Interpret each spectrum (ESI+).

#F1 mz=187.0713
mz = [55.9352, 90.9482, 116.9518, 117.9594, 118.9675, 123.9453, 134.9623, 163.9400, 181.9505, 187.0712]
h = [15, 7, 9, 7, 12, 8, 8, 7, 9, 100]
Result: Best ion formula, uncertain: C7H11N2O4+. This spectrum alone may not be enough to confirm it. Retention 107 s.

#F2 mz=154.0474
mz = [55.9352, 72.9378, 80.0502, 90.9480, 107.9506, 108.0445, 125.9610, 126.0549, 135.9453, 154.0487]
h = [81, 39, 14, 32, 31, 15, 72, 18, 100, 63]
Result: Best ion formula, uncertain: C5H9NNaO3+. This ion alone may not settle the call. Much of the strong signal is not assigned to this ion. Retention 112 s.

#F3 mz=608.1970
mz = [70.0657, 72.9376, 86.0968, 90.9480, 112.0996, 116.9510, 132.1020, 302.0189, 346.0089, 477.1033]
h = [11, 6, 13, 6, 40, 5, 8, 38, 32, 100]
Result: By mass alone: 132.1020 C6H14NO2+, 86.0968 C5H12N+, 70.0657 C4H8N+. Retention 111 s.

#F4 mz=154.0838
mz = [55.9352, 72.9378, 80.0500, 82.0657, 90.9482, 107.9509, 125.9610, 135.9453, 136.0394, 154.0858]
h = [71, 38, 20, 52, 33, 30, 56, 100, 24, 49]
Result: By mass alone: 82.0657 C5H8N+, 80.0500 C5H6N+. Retention 118 s.

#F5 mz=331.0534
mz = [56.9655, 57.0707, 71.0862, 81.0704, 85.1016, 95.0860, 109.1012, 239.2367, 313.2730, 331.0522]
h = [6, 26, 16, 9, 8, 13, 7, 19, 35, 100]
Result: By mass alone: 109.1012 C8H13+, 95.0860 C7H11+, 85.1016 C6H13+, 81.0704 C6H9+, 71.0862 C5H11+. Retention 105 s.

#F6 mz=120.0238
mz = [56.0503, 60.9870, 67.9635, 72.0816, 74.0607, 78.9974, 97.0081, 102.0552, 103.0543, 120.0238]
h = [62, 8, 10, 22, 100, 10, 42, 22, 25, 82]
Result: No annotation. Retention 113 s.

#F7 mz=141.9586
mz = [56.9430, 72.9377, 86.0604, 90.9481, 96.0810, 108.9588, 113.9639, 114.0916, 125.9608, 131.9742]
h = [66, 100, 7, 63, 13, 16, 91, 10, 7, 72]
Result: Reads as inorganic or metal-containing ion. Retention 120 s.

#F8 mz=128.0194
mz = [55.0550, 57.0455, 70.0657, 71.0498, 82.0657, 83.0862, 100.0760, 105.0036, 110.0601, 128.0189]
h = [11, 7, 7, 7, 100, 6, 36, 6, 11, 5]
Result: Not annotated. Retention 108 s.

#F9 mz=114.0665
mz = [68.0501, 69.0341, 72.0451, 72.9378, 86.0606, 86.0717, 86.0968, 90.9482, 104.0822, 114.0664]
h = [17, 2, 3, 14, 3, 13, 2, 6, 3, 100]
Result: Best ion formula, uncertain: C4H8N3O+. Retention 120 s.

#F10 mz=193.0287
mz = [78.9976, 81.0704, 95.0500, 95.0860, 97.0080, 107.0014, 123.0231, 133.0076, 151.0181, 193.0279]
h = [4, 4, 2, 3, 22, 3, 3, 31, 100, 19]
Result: Precursor loses C2H2O to 151.0181, C2H4O2 to 133.0076. Retention 117 s.

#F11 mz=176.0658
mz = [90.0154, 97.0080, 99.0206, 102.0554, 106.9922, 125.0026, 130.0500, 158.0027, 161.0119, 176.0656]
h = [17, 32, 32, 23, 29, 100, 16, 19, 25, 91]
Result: By mass alone: 130.0500 C5H8NO3+, 102.0554 C4H8NO2+. Retention 117 s.

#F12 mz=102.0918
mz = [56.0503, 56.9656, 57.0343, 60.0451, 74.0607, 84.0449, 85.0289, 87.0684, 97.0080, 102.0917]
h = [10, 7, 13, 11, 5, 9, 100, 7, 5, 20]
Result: Best ion formula, uncertain: C5H12NO+. Much of the strong signal is not assigned to this ion. Retention 108 s.

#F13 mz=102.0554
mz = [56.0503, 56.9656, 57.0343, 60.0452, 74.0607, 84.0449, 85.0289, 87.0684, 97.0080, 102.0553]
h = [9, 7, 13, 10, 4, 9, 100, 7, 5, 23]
label = ["C3H6N+ loss of CH2O2", "", "C3H5O+ loss of CH3NO", "C2H6NO+ loss of C2H2O", "C3H8NO+ loss of CO", "C4H6NO+ loss of H2O", "C4H5O2+ loss of NH3", "", "", "C4H8NO2+ precursor"]
Result: C4H8NO2+; most likely C4H7NO2 as [M+H]+. No structure assigned. Retention 107 s.
Candidates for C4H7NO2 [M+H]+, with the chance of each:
27% Acetoacetamide, CC(=O)CC(N)=O
73% something else

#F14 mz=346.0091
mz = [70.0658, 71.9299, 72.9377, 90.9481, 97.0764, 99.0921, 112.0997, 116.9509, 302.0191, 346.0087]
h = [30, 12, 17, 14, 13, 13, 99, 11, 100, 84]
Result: Reads as iron adduct ion (FeC10H14N2O8+). Retention 118 s.

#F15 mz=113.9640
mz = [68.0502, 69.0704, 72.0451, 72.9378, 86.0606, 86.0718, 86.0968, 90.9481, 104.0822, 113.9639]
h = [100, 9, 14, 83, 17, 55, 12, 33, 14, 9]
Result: Reads as iron adduct ion (FeC2H4NO+). Retention 107 s.

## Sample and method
Organism: Homo sapiens
Study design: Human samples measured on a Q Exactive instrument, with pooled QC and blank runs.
Method: Q Exactive
Study: data grenoble-08-06-2020-blabla
